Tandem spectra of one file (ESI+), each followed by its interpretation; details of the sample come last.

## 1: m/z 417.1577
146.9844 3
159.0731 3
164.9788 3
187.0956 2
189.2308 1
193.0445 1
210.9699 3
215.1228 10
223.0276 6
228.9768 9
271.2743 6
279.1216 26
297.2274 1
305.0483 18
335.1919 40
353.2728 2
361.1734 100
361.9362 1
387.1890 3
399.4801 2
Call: Tentative composition C19H31O6P2+. This scan alone may not settle the call. Some main peaks are unassigned, so the spectrum may be mixed. RT 37.5 min.

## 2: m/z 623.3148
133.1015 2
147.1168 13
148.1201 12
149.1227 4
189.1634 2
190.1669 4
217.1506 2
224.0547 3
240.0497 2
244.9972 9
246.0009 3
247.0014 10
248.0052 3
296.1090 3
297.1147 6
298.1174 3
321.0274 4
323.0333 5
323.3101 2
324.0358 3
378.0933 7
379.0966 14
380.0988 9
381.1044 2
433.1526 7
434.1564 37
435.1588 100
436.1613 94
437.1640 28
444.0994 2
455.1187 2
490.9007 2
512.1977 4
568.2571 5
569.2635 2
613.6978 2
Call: Tentative composition C33H51O7P2+. What was isolated is the M+2 isotope of that ion. RT 37.6 min.

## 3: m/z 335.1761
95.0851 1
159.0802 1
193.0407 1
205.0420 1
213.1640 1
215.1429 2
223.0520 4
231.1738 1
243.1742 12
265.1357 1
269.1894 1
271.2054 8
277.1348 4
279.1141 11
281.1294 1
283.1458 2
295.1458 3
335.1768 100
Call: Losses from the precursor: C4H8 to 279.1141. Ranked ion formulas (unconfirmed): C20H28ClO2+ (96% of fragment height). RT 37.8 min.

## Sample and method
Sample origin: Homo sapiens
Mass spectrometer: LTQ Orbitrap Velos
Preparation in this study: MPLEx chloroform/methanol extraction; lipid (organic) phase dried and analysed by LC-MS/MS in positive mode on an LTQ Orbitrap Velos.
Method: lipidomics, positive mode
Material: Calu-3 2B4 cells
Treatment: MERS-CoV delta35 mutant infection
Time: 3 hours
Data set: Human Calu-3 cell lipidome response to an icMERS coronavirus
